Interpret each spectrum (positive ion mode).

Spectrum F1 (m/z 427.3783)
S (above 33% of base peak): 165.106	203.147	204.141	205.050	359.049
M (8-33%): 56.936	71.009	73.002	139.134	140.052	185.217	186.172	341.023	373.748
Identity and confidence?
Ion formula probably C26H51O4+. Much of the strong signal is not assigned to this ion. RT 3303 s.

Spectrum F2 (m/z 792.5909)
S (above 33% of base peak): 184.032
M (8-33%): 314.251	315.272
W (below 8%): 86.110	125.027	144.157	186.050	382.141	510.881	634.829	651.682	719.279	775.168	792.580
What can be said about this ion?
Ion formula probably C46H83NO7P+. RT 3304 s.

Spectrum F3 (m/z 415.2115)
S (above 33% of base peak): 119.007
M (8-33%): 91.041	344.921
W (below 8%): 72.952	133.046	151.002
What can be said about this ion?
Ion formula probably C24H31O6+. This scan alone may not settle the call. Much of the strong signal is not assigned to this ion. RT 3303 s.

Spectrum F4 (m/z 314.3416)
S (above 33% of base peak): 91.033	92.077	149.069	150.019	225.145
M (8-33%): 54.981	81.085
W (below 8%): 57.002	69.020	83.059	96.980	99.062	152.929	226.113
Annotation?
Ion formula probably C20H44NO+. Much of the strong signal is not assigned to this ion. RT 3305 s.

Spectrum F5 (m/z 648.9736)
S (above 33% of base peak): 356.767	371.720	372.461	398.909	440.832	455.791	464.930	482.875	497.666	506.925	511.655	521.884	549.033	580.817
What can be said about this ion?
Likely inorganic or metal-containing ion. (p = 0.65). RT 3303 s.

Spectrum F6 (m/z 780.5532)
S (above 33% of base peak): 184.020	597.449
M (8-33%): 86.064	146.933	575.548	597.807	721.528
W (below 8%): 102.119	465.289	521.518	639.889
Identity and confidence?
Ion formula probably C44H79NO8P+. RT 3303 s.

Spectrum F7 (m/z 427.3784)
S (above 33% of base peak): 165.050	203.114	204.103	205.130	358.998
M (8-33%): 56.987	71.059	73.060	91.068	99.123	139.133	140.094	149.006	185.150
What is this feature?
The ion is C26H51O4+. This scan alone may not settle the call. Much of the strong signal is not assigned to this ion. RT 3304 s.

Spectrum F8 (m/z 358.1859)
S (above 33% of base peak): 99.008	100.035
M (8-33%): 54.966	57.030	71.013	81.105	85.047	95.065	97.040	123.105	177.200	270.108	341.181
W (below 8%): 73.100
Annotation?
Ion formula probably C17H28NO7+. (p = 0.81). RT 3303 s.
Assigned peaks: 71.013 C3H3O2+; 73.100 C5H13+; 99.008 C4H3O3+; 270.108 C13H18O6+•

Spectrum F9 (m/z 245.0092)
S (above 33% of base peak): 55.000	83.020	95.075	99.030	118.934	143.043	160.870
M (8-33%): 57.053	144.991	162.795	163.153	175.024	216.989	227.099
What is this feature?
No confident formula. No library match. RT 3303 s.

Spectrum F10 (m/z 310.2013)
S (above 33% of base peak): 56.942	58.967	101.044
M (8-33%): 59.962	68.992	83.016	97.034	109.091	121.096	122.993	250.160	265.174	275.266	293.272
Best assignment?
Ion formula probably C17H28NO4+. Much of the strong signal is not assigned to this ion. RT 3303 s.

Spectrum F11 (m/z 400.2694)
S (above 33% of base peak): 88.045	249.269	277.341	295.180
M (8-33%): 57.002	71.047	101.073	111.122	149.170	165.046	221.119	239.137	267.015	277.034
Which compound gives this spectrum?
Ion formula probably C21H38NO6+. This scan alone may not settle the call. Much of the strong signal is not assigned to this ion. RT 3303 s.

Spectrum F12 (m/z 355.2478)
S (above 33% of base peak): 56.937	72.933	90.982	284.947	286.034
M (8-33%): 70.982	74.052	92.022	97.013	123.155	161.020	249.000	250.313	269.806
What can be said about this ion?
Ion formula probably C20H35O5+. This ion alone may not settle the call. Much of the strong signal is not assigned to this ion. RT 3304 s.

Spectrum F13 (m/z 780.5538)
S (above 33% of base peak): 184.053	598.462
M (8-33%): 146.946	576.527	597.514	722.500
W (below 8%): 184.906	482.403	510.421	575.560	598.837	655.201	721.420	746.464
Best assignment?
Ion formula probably C44H79NO8P+. This scan alone may not settle the call. RT 3304 s.

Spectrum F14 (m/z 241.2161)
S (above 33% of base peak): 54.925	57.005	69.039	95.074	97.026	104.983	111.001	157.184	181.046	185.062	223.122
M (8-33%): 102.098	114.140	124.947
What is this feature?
Ion formula probably C15H29O2+. Much of the strong signal is not assigned to this ion. RT 3304 s.

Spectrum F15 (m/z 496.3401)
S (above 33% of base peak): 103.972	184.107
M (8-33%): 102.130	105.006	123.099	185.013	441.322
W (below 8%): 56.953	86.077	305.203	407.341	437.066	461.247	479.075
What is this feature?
The ion is C24H51NO7P+. This scan alone may not settle the call. Much of the strong signal is not assigned to this ion. RT 3305 s.

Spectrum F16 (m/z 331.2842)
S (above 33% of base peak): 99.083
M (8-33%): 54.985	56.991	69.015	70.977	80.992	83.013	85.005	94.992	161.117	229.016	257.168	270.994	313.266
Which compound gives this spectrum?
No confident formula. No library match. RT 3303 s.

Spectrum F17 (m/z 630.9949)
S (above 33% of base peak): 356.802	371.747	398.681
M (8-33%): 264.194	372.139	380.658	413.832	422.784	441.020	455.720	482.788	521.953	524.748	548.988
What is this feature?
Likely inorganic or metal-containing ion. (p = 0.65). RT 3304 s.

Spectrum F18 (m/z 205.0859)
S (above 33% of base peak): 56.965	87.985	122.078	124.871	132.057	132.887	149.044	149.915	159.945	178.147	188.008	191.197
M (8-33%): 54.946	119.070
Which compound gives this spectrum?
Ion formula probably C12H13O3+. Much of the strong signal is not assigned to this ion. RT 3304 s.

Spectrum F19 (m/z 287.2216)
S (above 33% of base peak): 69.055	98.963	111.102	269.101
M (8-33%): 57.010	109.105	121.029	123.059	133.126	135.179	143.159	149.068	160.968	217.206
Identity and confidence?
Ion formula probably C16H31O4+. This scan alone may not settle the call. Much of the strong signal is not assigned to this ion. RT 3305 s.

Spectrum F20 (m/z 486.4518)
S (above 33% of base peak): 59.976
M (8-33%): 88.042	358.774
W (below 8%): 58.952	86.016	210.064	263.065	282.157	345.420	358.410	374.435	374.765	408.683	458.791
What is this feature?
Ion formula probably C29H60NO4+. Much of the strong signal is not assigned to this ion. RT 3303 s.

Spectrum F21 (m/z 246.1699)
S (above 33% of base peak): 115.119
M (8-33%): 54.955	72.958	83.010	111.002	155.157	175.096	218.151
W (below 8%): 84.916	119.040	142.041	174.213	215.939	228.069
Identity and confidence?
Ion formula probably C12H24NO4+. Much of the strong signal is not assigned to this ion. RT 3303 s.

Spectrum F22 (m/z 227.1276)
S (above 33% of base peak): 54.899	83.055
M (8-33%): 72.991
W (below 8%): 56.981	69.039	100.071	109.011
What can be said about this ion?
The ion is C12H19O4+. This scan alone may not settle the call. Much of the strong signal is not assigned to this ion. RT 3305 s.

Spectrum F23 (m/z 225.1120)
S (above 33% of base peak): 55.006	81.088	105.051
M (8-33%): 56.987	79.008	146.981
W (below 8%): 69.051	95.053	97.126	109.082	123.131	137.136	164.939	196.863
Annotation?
The ion is C12H17O4+. This scan alone may not settle the call. RT 3303 s.

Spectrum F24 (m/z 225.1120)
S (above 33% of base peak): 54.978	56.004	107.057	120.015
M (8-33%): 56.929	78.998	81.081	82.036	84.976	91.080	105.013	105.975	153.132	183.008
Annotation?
The ion is C12H17O4+. This scan alone may not settle the call. Much of the strong signal is not assigned to this ion. RT 3304 s.

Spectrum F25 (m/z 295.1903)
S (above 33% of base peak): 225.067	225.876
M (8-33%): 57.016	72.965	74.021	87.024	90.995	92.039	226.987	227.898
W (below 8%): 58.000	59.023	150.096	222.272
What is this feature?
Likely siloxane background ion. This scan alone may not settle the call. (p = 0.93). RT 3304 s.

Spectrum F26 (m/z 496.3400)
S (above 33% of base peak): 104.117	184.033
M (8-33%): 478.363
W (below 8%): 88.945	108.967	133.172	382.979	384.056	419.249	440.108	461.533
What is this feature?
The ion is C24H51NO7P+. This scan alone may not settle the call. Much of the strong signal is not assigned to this ion. RT 3303 s.

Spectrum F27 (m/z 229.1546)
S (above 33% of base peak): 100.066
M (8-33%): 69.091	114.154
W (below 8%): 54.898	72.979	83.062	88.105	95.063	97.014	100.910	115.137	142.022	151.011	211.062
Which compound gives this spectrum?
Ion formula probably C11H21N2O3+. This scan alone may not settle the call. Much of the strong signal is not assigned to this ion. RT 3304 s.

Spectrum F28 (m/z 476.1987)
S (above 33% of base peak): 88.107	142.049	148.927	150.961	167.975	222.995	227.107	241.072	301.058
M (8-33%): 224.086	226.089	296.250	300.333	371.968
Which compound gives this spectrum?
No confident formula. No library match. RT 3303 s.

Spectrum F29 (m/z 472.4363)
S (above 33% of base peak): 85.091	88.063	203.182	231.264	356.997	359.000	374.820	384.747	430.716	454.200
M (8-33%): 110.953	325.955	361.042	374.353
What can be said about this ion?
Ion formula probably C28H58NO4+. Much of the strong signal is not assigned to this ion. RT 3304 s.

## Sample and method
Organism: Homo sapiens
MS platform: Orbitrap Eclipse
Preparation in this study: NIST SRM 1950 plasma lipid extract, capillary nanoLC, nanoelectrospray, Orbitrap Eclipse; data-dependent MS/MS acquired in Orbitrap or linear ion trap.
Method: MS/MS in quadrupole linear ion trap
Material: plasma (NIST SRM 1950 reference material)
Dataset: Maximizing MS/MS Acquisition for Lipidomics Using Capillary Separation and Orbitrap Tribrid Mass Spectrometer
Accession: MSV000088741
